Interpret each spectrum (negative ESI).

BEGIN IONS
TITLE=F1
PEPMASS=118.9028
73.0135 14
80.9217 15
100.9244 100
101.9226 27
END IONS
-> Likely inorganic or metal-containing ion. Confidence 0.65. The spectrum may be mixed. Observed at 89 s. CE 21.5.

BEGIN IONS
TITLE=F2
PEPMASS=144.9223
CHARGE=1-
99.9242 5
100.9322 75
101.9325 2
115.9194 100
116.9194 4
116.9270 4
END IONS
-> Likely inorganic or metal-containing ion. Confidence 0.80. Observed at 87 s. CE 21.5.

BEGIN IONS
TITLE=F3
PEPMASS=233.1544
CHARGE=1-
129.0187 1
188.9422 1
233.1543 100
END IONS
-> Tentative composition C15H21O2-. Another ion of the same compound would help confirm this. Observed at 101 s. CE 21.5.

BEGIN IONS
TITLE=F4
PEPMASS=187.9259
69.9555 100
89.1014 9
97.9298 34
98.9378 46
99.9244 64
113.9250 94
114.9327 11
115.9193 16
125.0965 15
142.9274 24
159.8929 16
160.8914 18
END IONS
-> Likely inorganic or metal-containing ion. Confidence 0.80. Observed at 109 s. CE 21.5.

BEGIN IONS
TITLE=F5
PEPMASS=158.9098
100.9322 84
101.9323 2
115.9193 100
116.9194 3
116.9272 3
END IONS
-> Likely inorganic or metal-containing ion. Confidence 0.80. The spectrum may be mixed. Observed at 103 s. CE 21.5.

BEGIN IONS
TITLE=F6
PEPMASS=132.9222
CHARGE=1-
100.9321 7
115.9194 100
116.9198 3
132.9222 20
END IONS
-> Likely inorganic or metal-containing ion. This scan alone may not settle the call. Confidence 0.78. Observed at 108 s. CE 21.5.

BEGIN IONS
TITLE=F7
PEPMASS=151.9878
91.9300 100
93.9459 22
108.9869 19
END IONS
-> Likely inorganic or metal-containing ion. This scan alone may not settle the call. Confidence 0.78. Observed at 89 s. CE 21.5.

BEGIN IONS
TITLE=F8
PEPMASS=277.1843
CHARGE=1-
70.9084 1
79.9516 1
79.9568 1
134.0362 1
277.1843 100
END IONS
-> Tentative composition C14H29O3S-. This scan alone may not settle the call. Observed at 91 s. CE 21.5.

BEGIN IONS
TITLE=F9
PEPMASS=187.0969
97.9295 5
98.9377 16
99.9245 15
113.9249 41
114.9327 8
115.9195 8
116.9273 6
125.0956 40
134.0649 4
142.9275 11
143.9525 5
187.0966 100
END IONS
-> Tentative composition C9H15O4-. This scan alone may not settle the call. Some main peaks are unassigned, so the spectrum may be mixed. Observed at 116 s. CE 21.5.

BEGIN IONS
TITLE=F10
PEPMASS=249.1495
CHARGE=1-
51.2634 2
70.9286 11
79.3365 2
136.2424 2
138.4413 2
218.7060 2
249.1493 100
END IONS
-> Tentative composition C15H21O3-. This scan alone may not settle the call. Observed at 96 s. CE 21.5.

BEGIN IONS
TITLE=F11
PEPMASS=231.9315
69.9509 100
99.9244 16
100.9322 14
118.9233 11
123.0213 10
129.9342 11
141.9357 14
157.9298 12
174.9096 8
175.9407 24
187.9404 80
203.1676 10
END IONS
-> Likely inorganic or metal-containing ion. This scan alone may not settle the call. Confidence 0.78. Observed at 86 s. CE 21.5.

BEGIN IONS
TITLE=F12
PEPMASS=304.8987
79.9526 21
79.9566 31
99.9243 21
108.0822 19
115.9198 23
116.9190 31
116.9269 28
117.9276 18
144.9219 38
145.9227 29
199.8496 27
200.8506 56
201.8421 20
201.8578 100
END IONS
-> Likely inorganic or metal-containing ion. Confidence 0.80. The spectrum may be mixed. Observed at 99 s. CE 21.5.

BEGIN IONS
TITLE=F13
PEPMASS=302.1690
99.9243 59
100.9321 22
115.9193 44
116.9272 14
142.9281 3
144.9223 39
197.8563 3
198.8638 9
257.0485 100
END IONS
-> Tentative composition C15H25O6-. What was isolated is the M+1 isotope of that ion. The spectrum may be mixed. Observed at 86 s. CE 21.5.

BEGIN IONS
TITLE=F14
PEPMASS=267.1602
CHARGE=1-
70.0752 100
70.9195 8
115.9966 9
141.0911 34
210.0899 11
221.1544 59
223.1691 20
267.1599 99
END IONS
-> Ion formula C15H23O4-; adduct and structure open. Observed at 96 s. CE 21.5.

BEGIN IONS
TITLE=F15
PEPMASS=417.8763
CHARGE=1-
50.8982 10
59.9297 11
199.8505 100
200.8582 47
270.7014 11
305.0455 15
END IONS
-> Likely inorganic or metal-containing ion. Confidence 0.65. Observed at 84 s. CE 21.5.

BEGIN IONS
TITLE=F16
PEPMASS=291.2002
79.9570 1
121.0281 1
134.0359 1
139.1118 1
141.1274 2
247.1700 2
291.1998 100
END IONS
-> Tentative composition C15H31O3S-. Observed at 96 s. CE 21.5.

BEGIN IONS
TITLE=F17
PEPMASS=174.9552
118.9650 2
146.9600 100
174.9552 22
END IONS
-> Likely inorganic or metal-containing ion. Confidence 0.80. Observed at 99 s. CE 21.5.

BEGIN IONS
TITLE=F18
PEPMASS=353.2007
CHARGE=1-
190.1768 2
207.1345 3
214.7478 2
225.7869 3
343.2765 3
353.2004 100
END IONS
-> Tentative composition C16H33O6S-. Another ion of the same compound would help confirm this. Observed at 84 s. CE 21.5.

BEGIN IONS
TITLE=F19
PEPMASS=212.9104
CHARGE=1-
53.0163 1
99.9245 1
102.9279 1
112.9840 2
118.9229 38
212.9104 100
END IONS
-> Likely inorganic or metal-containing ion. Confidence 0.80. Observed at 87 s. CE 21.5.

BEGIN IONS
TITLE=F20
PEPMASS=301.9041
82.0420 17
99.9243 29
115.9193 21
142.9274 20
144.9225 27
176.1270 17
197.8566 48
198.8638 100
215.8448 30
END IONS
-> Likely inorganic or metal-containing ion. Confidence 0.80. Observed at 119 s. CE 21.5.

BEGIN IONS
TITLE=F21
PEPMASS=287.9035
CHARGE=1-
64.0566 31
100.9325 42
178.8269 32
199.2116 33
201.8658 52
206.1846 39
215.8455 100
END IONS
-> Likely inorganic or metal-containing ion. Confidence 0.65. Observed at 89 s. CE 21.5.

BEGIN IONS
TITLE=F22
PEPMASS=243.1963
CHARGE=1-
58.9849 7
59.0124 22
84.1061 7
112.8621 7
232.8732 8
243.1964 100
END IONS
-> Tentative composition C14H27O3-. Observed at 108 s. CE 21.5.

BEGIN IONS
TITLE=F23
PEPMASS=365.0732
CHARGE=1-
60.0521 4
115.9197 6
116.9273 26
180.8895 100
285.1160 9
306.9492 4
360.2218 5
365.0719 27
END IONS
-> Likely inorganic or metal-containing ion. Confidence 0.80. Observed at 84 s. CE 21.5.

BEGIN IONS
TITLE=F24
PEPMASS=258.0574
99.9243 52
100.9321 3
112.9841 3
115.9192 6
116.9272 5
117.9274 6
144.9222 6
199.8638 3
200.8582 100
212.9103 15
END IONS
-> Likely inorganic or metal-containing ion. Confidence 0.80. The spectrum may be mixed. Observed at 86 s. CE 21.5.

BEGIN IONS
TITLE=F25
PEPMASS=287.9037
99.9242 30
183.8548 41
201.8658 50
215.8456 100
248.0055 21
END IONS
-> Likely inorganic or metal-containing ion. Confidence 0.80. Observed at 116 s. CE 21.5.

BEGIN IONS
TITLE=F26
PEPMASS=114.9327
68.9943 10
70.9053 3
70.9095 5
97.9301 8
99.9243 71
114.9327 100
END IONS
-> Likely inorganic or metal-containing ion. This scan alone may not settle the call. Confidence 0.78. Observed at 101 s. CE 21.5.

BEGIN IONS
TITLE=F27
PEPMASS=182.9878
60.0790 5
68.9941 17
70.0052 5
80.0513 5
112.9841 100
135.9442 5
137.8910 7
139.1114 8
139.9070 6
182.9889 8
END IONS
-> Likely inorganic or metal-containing ion. Confidence 0.80. Observed at 91 s. CE 21.5.

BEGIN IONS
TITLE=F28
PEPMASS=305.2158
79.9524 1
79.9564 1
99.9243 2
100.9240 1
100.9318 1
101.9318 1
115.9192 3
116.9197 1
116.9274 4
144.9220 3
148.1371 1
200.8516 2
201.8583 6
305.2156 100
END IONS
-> Tentative composition C16H33O3S-. Observed at 93 s. CE 21.5.

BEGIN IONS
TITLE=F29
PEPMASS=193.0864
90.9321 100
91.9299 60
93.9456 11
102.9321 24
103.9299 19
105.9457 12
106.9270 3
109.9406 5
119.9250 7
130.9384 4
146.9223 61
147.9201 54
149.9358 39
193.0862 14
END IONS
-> Likely inorganic or metal-containing ion. Confidence 0.80. The spectrum may be mixed. Observed at 100 s. CE 21.5.

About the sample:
Species: Solanum lycopersicum
Mass spectrometer: Thermo Q Exactive Plus Orbitrap
Material: roots
Treatment: hypoxia (48 h waterlogging)
Strain: Moneymaker
Extract: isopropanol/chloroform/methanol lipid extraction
Method: C30 reversed phase, negative mode
Dataset: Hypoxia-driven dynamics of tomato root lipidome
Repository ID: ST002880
